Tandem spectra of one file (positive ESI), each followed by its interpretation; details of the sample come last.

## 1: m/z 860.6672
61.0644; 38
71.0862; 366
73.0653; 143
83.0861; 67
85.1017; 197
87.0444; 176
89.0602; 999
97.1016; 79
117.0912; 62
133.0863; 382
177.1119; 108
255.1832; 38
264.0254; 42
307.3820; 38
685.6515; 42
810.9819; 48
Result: [M+NH4]+ of C44H90O14; a weak lead is CCCCCCCCCCCCCCCCCCOCCOCCOCCOCCOCCOCCOCCOCCOCCOCCOCCOCCOCCO or something close to it. Class: Organooxygen compounds. Confidence 0.57. Eluted at 709 s.
Structure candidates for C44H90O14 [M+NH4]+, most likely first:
  CCCCCCCCCCCCCCCCCCOCCOCCOCCOCCOCCOCCOCCOCCOCCOCCOCCOCCOCCO (0.57)
  other (0.43)
Peak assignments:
  71.0862 C5H11+
  73.0653 C4H9O+
  83.0861 C6H11+
  85.1017 C6H13+
  87.0444 C4H7O2+
  89.0602 C4H9O2+
  97.1016 C7H13+
  117.0912 C6H13O2+
  133.0863 C6H13O3+
  177.1119 C8H17O4+

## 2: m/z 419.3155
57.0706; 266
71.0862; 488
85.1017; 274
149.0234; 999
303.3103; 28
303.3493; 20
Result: C26H43O4+; most likely C26H42O4 as [M+H]+. No structure assigned. Confidence 0.99. Eluted at 707 s.
Structure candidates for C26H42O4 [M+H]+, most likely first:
  Diisononyl phthalate, CC(C)CCCCCCOC(=O)c1ccccc1C(=O)OCCCCCCC(C)C (0.30)
  Bis(3,5,5-trimethylhexyl) phthalate, CC(CCOC(=O)c1ccccc1C(=O)OCCC(C)CC(C)(C)C)CC(C)(C)C (0.05)
  bis(2,4-dimethylheptyl) benzene-1,2-dicarboxylate, CCCC(C)CC(C)COC(=O)c1ccccc1C(=O)OCC(C)CC(C)CCC (0.03)
  other (0.62)
Peak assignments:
  57.0706 C4H9+
  71.0862 C5H11+
  85.1017 C6H13+
  149.0234 C8H5O3+

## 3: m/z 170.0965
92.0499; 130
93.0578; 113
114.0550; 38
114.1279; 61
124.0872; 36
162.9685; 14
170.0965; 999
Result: The ion is C12H12N+. Class: Benzene and substituted derivatives. This scan alone may not settle the call. Confidence 0.98. Eluted at 703 s.
Peak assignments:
  92.0499 C6H6N+
  93.0578 C6H7N+•
  170.0965 C12H12N+ precursor

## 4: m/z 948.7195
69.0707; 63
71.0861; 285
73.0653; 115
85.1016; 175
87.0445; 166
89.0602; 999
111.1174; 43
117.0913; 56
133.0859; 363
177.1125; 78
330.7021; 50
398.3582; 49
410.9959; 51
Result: C48H102NO16+; most likely C48H98O16 as [M+NH4]+. No structure assigned. Confidence 0.79. Eluted at 707 s.
Structure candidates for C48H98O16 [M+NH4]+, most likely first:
  CCCCCCCCCCCCCCCCCCOCCOCCOCCOCCOCCOCCOCCOCCOCCOCCOCCOCCOCCOCCOCCO (0.48)
  other (0.52)
Peak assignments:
  69.0707 C5H9+
  71.0861 C5H11+
  73.0653 C4H9O+
  85.1016 C6H13+
  87.0445 C4H7O2+
  89.0602 C4H9O2+
  111.1174 C8H15+
  117.0913 C6H13O2+
  133.0859 C6H13O3+
  177.1125 C8H17O4+

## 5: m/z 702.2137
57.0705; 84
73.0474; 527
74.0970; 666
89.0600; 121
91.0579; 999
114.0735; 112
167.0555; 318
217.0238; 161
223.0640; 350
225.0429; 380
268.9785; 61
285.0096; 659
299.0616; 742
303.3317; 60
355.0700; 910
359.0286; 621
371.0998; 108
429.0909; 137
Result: Reads as siloxane background ion. Confidence 0.95. Eluted at 688 s.

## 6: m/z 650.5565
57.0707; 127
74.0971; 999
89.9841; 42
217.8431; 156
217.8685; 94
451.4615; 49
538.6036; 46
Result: By mass alone: 74.0971 C4H12N+. Tentative formulas, best first: C36H76NO8+, score 0.20. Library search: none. Eluted at 684 s.

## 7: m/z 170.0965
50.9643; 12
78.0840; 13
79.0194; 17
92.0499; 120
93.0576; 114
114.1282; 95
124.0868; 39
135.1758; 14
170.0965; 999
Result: The ion is C12H12N+. This scan alone may not settle the call. Confidence 0.98. Eluted at 679 s.
Peak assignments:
  92.0499 C6H6N+
  93.0576 C6H7N+•
  170.0965 C12H12N+ precursor

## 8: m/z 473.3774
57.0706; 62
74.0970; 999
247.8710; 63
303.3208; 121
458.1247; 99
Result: By mass alone: 74.0970 C4H12N+. Tentative formulas, best first: C26H53N2O3S+, score 0.12. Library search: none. Eluted at 692 s.

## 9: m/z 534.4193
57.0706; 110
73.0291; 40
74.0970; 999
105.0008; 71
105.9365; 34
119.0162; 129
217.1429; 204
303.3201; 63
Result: By mass alone: 74.0970 C4H12N+. Tentative formulas, best first: C29H60NO5S+, score 0.13. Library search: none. Eluted at 695 s.

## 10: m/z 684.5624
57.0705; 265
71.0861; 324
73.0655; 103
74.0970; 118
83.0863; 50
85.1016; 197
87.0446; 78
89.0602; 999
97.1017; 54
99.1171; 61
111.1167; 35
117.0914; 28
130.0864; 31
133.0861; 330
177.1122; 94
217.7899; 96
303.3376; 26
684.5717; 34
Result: [M+NH4]+ of C36H74O10; a weak lead is CCCCCCCCCCCCCCCCCCOCCOCCOCCOCCOCCOCCOCCOCCOCCO or something close to it. Confidence 0.54. Eluted at 711 s.
Structure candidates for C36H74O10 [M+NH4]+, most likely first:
  CCCCCCCCCCCCCCCCCCOCCOCCOCCOCCOCCOCCOCCOCCOCCO (0.54)
  other (0.46)
Peak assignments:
  57.0705 C4H9+
  71.0861 C5H11+
  73.0655 C4H9O+
  83.0863 C6H11+
  85.1016 C6H13+
  87.0446 C4H7O2+
  97.1017 C7H13+
  99.1171 C7H15+
  684.5717 C36H78NO10+ precursor

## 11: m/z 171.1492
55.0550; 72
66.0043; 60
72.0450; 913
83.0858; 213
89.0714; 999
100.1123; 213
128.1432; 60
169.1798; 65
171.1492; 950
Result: C9H19N2O+; most likely C9H18N2O as [M+H]+. No structure assigned. Confidence 0.89. Eluted at 697 s.
Structure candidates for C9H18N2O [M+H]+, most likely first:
  3-Cyclohexyl-1,1-dimethylurea, CN(C)C(=O)NC1CCCCC1 (0.14)
  other (0.86)
Peak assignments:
  55.0550 C4H7+
  72.0450 C3H6NO+
  83.0858 C6H11+
  89.0714 C3H9N2O+
  100.1123 C6H14N+
  128.1432 C8H18N+
  171.1492 C9H19N2O+ precursor

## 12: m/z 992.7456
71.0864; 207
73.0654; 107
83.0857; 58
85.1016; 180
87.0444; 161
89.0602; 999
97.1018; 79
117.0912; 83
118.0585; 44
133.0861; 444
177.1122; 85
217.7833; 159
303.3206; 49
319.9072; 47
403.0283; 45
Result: C50H106NO17+; most likely C50H102O17 as [M+NH4]+. No structure assigned. Confidence 0.89. Eluted at 706 s.
Structure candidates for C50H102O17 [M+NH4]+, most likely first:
  CCCCCCCCCCCCCCCCCCOCCOCCOCCOCCOCCOCCOCCOCCOCCOCCOCCOCCOCCOCCOCCOCCO (0.52)
  CC(C)CCCCCCCCCCCCCCCOCCOCCOCCOCCOCCOCCOCCOCCOCCOCCOCCOCCOCCOCCOCCOCCO (0.04)
  other (0.44)
Peak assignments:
  71.0864 C5H11+
  73.0654 C4H9O+
  83.0857 C6H11+
  85.1016 C6H13+
  87.0444 C4H7O2+
  89.0602 C4H9O2+
  97.1018 C7H13+
  117.0912 C6H13O2+
  133.0861 C6H13O3+
  177.1122 C8H17O4+

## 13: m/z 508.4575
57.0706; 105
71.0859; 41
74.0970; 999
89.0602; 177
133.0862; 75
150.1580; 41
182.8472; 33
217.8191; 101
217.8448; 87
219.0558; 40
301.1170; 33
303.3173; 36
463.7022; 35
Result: The ion is C28H62NO6+. This scan alone may not settle the call. Confidence 0.95. Eluted at 683 s.
Peak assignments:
  57.0706 C4H9+
  71.0859 C5H11+

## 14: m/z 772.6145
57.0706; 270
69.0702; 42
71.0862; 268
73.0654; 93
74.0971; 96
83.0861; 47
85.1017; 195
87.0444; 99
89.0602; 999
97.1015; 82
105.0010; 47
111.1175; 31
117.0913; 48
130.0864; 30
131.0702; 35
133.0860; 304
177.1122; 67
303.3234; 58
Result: [M+NH4]+ of C40H82O12; a weak lead is CCCCCCCCCCCCCCCCCCOCCOCCOCCOCCOCCOCCOCCOCCOCCOCCOCCO or something close to it. Confidence 0.59. Eluted at 710 s.
Structure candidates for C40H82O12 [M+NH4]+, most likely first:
  CCCCCCCCCCCCCCCCCCOCCOCCOCCOCCOCCOCCOCCOCCOCCOCCOCCO (0.59)
  other (0.41)
Peak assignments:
  57.0706 C4H9+
  69.0702 C5H9+
  71.0862 C5H11+
  73.0654 C4H9O+
  83.0861 C6H11+
  85.1017 C6H13+
  87.0444 C4H7O2+
  89.0602 C4H9O2+
  97.1015 C7H13+
  117.0913 C6H13O2+
  133.0860 C6H13O3+
  177.1122 C8H17O4+

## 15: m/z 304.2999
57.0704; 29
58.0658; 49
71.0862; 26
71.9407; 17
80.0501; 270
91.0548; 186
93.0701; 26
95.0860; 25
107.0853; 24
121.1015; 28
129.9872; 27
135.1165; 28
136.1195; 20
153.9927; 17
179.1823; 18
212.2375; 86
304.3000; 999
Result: [M]+ of C21H38N; a weak lead is Benzododecinium, CCCCCCCCCCCC[N+](C)(C)Cc1ccccc1 or something close to it. Confidence 0.69. Eluted at 704 s.
Structure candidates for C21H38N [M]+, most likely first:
  Benzododecinium, CCCCCCCCCCCC[N+](C)(C)Cc1ccccc1 (0.69)
  Cetylpyridinium, CCCCCCCCCCCCCCCC[n+]1ccccc1 (0.06)
  other (0.25)
Peak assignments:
  57.0704 C4H9+
  58.0658 C3H8N+
  71.0862 C5H11+
  80.0501 C5H6N+
  91.0548 C7H7+
  93.0701 C7H9+
  95.0860 C7H11+
  107.0853 C8H11+
  121.1015 C9H13+
  135.1165 C10H15+
  212.2375 C14H30N+
  304.3000 C21H38N+ precursor

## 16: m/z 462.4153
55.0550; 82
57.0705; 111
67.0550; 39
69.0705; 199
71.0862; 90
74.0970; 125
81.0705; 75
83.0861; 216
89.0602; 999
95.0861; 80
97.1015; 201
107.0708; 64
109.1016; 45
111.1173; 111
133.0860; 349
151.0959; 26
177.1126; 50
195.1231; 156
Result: [M+NH4]+ of C26H52O5; a weak lead is 2-[2-[2-(2-octadec-9-enoxyethoxy)ethoxy]ethoxy]ethanol, CCCCCCCCC=CCCCCCCCCOCCOCCOCCOCCO or something close to it. Class: Organooxygen compounds. Confidence 0.63. Eluted at 684 s.
Structure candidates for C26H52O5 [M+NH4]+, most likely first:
  2-[2-[2-(2-octadec-9-enoxyethoxy)ethoxy]ethoxy]ethanol, CCCCCCCCC=CCCCCCCCCOCCOCCOCCOCCO (0.63)
  other (0.37)
Peak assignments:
  55.0550 C4H7+
  57.0705 C4H9+
  69.0705 C5H9+
  71.0862 C5H11+
  81.0705 C6H9+
  83.0861 C6H11+
  95.0861 C7H11+
  97.1015 C7H13+
  107.0708 C4H11O3+
  109.1016 C8H13+
  111.1173 C8H15+
  195.1231 C8H19O5+

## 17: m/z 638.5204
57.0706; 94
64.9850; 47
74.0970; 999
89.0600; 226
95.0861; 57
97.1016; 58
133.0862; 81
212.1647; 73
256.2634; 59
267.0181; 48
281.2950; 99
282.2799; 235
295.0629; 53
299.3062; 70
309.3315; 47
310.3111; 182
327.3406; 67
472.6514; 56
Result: The ion is C34H72NO9+. This scan alone may not settle the call. Confidence 0.96. Eluted at 683 s.
Peak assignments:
  57.0706 C4H9+
  95.0861 C7H11+
  97.1016 C7H13+
  212.1647 C12H22NO2+
  256.2634 C16H34NO+
  282.2799 C18H36NO+
  310.3111 C20H40NO+

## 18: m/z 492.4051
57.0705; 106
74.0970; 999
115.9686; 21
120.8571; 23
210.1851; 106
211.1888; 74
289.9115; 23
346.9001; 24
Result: Tentative formulas, best first: C30H54NO4+, score 0.66. Top candidate: [M+H]+ of C30H53NO4. Under C30H54NO4+: peaks explained: 210.1851 C13H24NO+, 74.0970 C4H12N+, 57.0705 C4H9+. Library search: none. Eluted at 694 s.

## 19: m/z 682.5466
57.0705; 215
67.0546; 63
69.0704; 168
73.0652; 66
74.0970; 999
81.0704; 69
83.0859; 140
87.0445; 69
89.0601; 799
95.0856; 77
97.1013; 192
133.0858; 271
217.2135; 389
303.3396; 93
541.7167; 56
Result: Best ion formula, uncertain: C36H76NO10+. This ion alone may not settle the call. Confidence 0.76. Eluted at 682 s.
Peak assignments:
  57.0705 C4H9+
  67.0546 C5H7+
  69.0704 C5H9+
  73.0652 C4H9O+
  74.0970 C4H12N+
  81.0704 C6H9+
  83.0859 C6H11+
  87.0445 C4H7O2+
  95.0856 C7H11+
  97.1013 C7H13+

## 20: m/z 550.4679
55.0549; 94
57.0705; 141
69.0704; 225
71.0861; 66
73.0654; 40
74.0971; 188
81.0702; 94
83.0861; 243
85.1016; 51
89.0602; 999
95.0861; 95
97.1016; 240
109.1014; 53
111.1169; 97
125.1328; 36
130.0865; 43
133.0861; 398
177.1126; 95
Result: [M+NH4]+ of C30H60O7; a weak lead is CCCCCCCCC=CCCCCCCCCOCCOCCOCCOCCOCCOCCO or something close to it. Confidence 0.63. Eluted at 683 s.
Structure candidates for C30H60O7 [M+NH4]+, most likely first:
  CCCCCCCCC=CCCCCCCCCOCCOCCOCCOCCOCCOCCO (0.63)
  other (0.37)
Peak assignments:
  55.0549 C4H7+
  57.0705 C4H9+
  69.0704 C5H9+
  71.0861 C5H11+
  81.0702 C6H9+
  83.0861 C6H11+
  85.1016 C6H13+
  95.0861 C7H11+
  97.1016 C7H13+
  109.1014 C8H13+
  111.1169 C8H15+

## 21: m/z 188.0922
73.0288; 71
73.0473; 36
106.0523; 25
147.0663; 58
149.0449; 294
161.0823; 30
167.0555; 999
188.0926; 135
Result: Reads as siloxane background ion. Confidence 0.95. Eluted at 710 s.

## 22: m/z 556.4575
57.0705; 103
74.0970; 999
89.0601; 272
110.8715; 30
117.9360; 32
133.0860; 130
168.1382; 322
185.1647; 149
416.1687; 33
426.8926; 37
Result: By mass alone: 133.0860 C6H13O3+, 89.0601 C4H9O2+, 74.0970 C4H12N+, 57.0705 C4H9+. No formula scored well. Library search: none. Eluted at 688 s.

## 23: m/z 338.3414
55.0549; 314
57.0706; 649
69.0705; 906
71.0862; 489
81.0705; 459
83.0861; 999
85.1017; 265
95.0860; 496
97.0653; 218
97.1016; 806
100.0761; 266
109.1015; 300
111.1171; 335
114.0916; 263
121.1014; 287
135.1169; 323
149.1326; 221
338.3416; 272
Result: C22H44NO+; most likely C22H43NO as [M+H]+. No structure assigned. Confidence 0.94. Eluted at 703 s.
Peak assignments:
  55.0549 C4H7+
  57.0706 C4H9+
  69.0705 C5H9+
  71.0862 C5H11+
  81.0705 C6H9+
  83.0861 C6H11+
  85.1017 C6H13+
  95.0860 C7H11+
  97.0653 C6H9O+
  97.1016 C7H13+
  100.0761 C5H10NO+
  109.1015 C8H13+
  111.1171 C8H15+
  114.0916 C6H12NO+
  121.1014 C9H13+
  135.1169 C10H15+
  149.1326 C11H17+
  338.3416 C22H44NO+ precursor

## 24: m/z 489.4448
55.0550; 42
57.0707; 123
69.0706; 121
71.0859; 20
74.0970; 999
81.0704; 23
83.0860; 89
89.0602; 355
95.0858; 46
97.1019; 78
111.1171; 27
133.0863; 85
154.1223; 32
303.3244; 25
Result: By mass alone: 133.0863 C6H13O3+, 97.1019 C7H13+, 89.0602 C4H9O2+, 83.0860 C6H11+, 74.0970 C4H12N+. No formula scored well. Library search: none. Eluted at 683 s.

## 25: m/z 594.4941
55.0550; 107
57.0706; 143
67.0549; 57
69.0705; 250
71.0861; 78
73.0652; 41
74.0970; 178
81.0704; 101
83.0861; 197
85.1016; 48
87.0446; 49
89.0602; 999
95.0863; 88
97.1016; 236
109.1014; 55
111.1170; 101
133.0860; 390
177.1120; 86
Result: [M+NH4]+ of C32H64O8; a weak lead is CCCCCCCCC=CCCCCCCCCOCCOCCOCCOCCOCCOCCOCCO or something close to it. Confidence 0.61. Eluted at 682 s.
Structure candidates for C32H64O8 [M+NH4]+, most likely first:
  CCCCCCCCC=CCCCCCCCCOCCOCCOCCOCCOCCOCCOCCO (0.61)
  other (0.39)
Peak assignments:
  55.0550 C4H7+
  57.0706 C4H9+
  67.0549 C5H7+
  69.0705 C5H9+
  71.0861 C5H11+
  73.0652 C4H9O+
  81.0704 C6H9+
  83.0861 C6H11+
  85.1016 C6H13+
  87.0446 C4H7O2+
  95.0863 C7H11+
  97.1016 C7H13+
  109.1014 C8H13+
  111.1170 C8H15+

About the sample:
Source given for the study: environmental samples
Acquired on: Q Exactive HF
Preparation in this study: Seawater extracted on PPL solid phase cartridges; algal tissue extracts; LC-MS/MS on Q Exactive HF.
Study design: Non-targeted LC-MS/MS of dissolved organic matter from kelp forest seawater (solid phase extracts) and of algal extracts from two sites. Water was sampled at benthos and mid-water positions along a series of numbered positions.
Material: seawater dissolved organic matter
Setting: kelp forest site 2
Water position: Mid_water
Extract: PPL solid phase extraction
Project: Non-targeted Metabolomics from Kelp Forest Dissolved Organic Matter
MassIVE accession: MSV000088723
